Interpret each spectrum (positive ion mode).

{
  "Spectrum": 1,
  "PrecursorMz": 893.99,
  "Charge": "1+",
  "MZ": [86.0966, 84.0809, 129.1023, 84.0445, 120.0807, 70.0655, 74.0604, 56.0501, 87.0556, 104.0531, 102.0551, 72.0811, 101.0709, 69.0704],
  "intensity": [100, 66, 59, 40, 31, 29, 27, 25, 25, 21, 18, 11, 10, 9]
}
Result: Fragments with one fitting formula: 129.1023 C6H13N2O+, 120.0807 C8H10N+, 102.0551 C4H8NO2+, 101.0709 C4H9N2O+, 87.0556 C3H7N2O+, 86.0966 C5H12N+, 84.0809 C5H10N+, 84.0445 C4H6NO+, 74.0604 C3H8NO+, 72.0811 C4H10N+, 70.0655 C4H8N+, 69.0704 C5H9+, 56.0501 C3H6N+. Formula: undetermined. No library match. Eluted at 960 s.

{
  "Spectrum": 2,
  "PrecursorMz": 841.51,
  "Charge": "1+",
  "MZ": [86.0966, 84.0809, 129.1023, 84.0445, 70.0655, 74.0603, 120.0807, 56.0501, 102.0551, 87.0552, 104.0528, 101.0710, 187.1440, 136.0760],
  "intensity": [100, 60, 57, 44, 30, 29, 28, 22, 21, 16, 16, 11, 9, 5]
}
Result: Fragments with one fitting formula: 136.0760 C8H10NO+, 129.1023 C6H13N2O+, 120.0807 C8H10N+, 102.0551 C4H8NO2+, 101.0710 C4H9N2O+, 87.0552 C3H7N2O+, 86.0966 C5H12N+, 84.0809 C5H10N+, 84.0445 C4H6NO+, 74.0603 C3H8NO+, 70.0655 C4H8N+, 56.0501 C3H6N+. Formula: undetermined. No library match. Eluted at 956 s.

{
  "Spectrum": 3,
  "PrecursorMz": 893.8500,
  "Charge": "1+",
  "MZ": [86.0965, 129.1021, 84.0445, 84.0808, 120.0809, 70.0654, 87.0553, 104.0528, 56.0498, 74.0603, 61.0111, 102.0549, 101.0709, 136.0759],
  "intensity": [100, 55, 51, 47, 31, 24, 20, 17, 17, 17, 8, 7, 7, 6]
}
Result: Fragments with one fitting formula: 136.0759 C8H10NO+, 120.0809 C8H10N+, 102.0549 C4H8NO2+, 101.0709 C4H9N2O+, 87.0553 C3H7N2O+, 86.0965 C5H12N+, 84.0808 C5H10N+, 84.0445 C4H6NO+, 74.0603 C3H8NO+, 70.0654 C4H8N+, 56.0498 C3H6N+. Formula: undetermined. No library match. Eluted at 943 s.

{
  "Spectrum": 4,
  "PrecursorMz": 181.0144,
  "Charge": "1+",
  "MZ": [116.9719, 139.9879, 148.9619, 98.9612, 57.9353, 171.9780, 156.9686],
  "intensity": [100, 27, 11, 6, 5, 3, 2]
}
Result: Likely inorganic or metal-containing ion. Eluted at 847 s.

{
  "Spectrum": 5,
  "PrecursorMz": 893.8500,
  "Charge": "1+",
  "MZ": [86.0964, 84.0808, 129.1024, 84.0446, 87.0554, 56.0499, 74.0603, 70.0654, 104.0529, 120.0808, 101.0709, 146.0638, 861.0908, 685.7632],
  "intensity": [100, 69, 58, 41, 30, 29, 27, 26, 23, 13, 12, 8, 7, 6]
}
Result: Fragments with one fitting formula: 129.1024 C6H13N2O+, 120.0808 C8H10N+, 101.0709 C4H9N2O+, 87.0554 C3H7N2O+, 86.0964 C5H12N+, 84.0808 C5H10N+, 84.0446 C4H6NO+, 74.0603 C3H8NO+, 70.0654 C4H8N+, 56.0499 C3H6N+. Formula: undetermined. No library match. Eluted at 576 s.

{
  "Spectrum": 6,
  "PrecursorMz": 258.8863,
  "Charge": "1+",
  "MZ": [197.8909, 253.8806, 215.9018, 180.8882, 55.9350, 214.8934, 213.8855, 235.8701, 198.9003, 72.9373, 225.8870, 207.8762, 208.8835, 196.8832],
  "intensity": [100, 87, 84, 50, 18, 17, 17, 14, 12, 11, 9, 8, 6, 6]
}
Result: Likely inorganic or metal-containing ion. Eluted at 955 s.

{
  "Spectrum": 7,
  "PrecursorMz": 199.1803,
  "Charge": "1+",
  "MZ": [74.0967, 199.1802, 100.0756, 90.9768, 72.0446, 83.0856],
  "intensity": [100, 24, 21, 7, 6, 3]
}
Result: Fragments with one fitting formula: 74.0967 C4H12N+, 72.0446 C3H6NO+. Formula: undetermined. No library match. Eluted at 653 s.

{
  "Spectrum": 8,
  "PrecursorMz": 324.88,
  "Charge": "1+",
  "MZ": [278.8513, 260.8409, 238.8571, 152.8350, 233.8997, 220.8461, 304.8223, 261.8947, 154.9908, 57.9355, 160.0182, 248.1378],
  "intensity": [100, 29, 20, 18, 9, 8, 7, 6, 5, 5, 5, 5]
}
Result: Likely inorganic or metal-containing ion. Eluted at 871 s.

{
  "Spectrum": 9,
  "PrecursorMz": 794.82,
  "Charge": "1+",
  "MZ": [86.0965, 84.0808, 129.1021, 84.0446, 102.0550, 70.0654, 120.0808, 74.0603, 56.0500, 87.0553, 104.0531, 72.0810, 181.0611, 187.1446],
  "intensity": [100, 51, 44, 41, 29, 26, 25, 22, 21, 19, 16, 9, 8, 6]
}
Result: Fragments with one fitting formula: 120.0808 C8H10N+, 102.0550 C4H8NO2+, 87.0553 C3H7N2O+, 86.0965 C5H12N+, 84.0808 C5H10N+, 84.0446 C4H6NO+, 74.0603 C3H8NO+, 72.0810 C4H10N+, 70.0654 C4H8N+, 56.0500 C3H6N+. Formula: undetermined. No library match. Eluted at 946 s.

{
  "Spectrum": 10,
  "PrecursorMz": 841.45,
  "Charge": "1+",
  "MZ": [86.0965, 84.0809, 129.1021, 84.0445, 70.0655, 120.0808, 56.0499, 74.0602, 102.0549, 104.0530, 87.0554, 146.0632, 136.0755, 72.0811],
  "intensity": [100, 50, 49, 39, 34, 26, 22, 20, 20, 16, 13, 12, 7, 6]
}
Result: Fragments with one fitting formula: 120.0808 C8H10N+, 102.0549 C4H8NO2+, 87.0554 C3H7N2O+, 86.0965 C5H12N+, 84.0809 C5H10N+, 84.0445 C4H6NO+, 74.0602 C3H8NO+, 72.0811 C4H10N+, 70.0655 C4H8N+, 56.0499 C3H6N+. Formula: undetermined. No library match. Eluted at 949 s.

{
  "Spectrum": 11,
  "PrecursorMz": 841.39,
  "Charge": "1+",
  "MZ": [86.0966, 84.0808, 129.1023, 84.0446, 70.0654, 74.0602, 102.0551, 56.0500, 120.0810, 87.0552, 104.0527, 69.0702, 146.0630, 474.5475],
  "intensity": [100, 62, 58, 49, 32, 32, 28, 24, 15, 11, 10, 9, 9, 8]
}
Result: Fragments with one fitting formula: 129.1023 C6H13N2O+, 120.0810 C8H10N+, 102.0551 C4H8NO2+, 87.0552 C3H7N2O+, 86.0966 C5H12N+, 84.0808 C5H10N+, 84.0446 C4H6NO+, 74.0602 C3H8NO+, 70.0654 C4H8N+, 69.0702 C5H9+, 56.0500 C3H6N+. Formula: undetermined. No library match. Eluted at 548 s.

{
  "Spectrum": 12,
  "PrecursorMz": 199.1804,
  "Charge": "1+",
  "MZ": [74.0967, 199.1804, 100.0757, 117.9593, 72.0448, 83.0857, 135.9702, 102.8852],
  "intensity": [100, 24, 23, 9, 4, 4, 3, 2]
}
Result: Fragments with one fitting formula: 100.0757 C5H10NO+, 74.0967 C4H12N+. Formula: undetermined. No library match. Eluted at 300 s.

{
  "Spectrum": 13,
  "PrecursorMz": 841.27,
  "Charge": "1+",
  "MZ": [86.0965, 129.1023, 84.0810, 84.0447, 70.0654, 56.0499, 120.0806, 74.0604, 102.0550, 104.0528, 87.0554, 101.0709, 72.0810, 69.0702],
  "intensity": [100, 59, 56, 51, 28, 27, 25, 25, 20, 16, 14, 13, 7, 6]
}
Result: Fragments with one fitting formula: 129.1023 C6H13N2O+, 120.0806 C8H10N+, 102.0550 C4H8NO2+, 101.0709 C4H9N2O+, 87.0554 C3H7N2O+, 86.0965 C5H12N+, 84.0810 C5H10N+, 84.0447 C4H6NO+, 74.0604 C3H8NO+, 72.0810 C4H10N+, 70.0654 C4H8N+, 69.0702 C5H9+, 56.0499 C3H6N+. Formula: undetermined. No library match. Eluted at 952 s.

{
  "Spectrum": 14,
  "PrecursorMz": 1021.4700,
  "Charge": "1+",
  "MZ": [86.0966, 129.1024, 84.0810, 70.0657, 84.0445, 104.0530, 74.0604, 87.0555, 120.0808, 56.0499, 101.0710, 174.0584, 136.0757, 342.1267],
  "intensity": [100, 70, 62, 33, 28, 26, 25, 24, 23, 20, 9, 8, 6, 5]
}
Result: Fragments with one fitting formula: 129.1024 C6H13N2O+, 120.0808 C8H10N+, 101.0710 C4H9N2O+, 87.0555 C3H7N2O+, 86.0966 C5H12N+, 84.0810 C5H10N+, 84.0445 C4H6NO+, 74.0604 C3H8NO+, 70.0657 C4H8N+, 56.0499 C3H6N+. Formula: undetermined. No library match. Eluted at 958 s.

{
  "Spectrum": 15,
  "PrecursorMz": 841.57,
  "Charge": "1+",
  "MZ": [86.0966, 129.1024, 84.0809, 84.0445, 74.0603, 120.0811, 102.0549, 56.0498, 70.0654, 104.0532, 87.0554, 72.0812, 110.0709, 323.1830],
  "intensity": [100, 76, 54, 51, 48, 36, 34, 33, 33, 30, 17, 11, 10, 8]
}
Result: Fragments with one fitting formula: 129.1024 C6H13N2O+, 120.0811 C8H10N+, 110.0709 C5H8N3+, 102.0549 C4H8NO2+, 87.0554 C3H7N2O+, 86.0966 C5H12N+, 84.0809 C5H10N+, 84.0445 C4H6NO+, 74.0603 C3H8NO+, 72.0812 C4H10N+, 70.0654 C4H8N+, 56.0498 C3H6N+. Formula: undetermined. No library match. Eluted at 936 s.

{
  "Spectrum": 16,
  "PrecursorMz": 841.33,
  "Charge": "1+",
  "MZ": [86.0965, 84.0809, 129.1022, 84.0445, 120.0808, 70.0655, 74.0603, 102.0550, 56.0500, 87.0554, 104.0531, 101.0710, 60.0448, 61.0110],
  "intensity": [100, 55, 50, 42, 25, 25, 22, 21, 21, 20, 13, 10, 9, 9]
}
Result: Fragments with one fitting formula: 120.0808 C8H10N+, 102.0550 C4H8NO2+, 101.0710 C4H9N2O+, 87.0554 C3H7N2O+, 86.0965 C5H12N+, 84.0809 C5H10N+, 84.0445 C4H6NO+, 74.0603 C3H8NO+, 70.0655 C4H8N+, 60.0448 C2H6NO+, 56.0500 C3H6N+. Formula: undetermined. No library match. Eluted at 957 s.

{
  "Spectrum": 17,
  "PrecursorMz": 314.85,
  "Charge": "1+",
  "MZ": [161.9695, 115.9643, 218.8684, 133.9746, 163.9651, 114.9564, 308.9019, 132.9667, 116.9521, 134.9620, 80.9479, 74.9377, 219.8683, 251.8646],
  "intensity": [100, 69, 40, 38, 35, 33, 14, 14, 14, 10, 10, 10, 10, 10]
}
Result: Likely inorganic or metal-containing ion. Eluted at 867 s.

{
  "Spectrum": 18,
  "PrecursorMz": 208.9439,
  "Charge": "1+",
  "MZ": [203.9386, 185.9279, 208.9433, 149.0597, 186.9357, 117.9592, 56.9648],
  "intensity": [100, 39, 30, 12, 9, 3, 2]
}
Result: Likely inorganic or metal-containing ion. Eluted at 960 s.

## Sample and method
Mass spectrometer: Q Exactive
Study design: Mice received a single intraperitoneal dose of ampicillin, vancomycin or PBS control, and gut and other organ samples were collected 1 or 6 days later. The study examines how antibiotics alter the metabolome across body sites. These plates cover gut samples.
Run type: blank
Method: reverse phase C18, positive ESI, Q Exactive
Study: ABX 3D Mouse Plates 1-16
Keywords: 3DMouse
Repository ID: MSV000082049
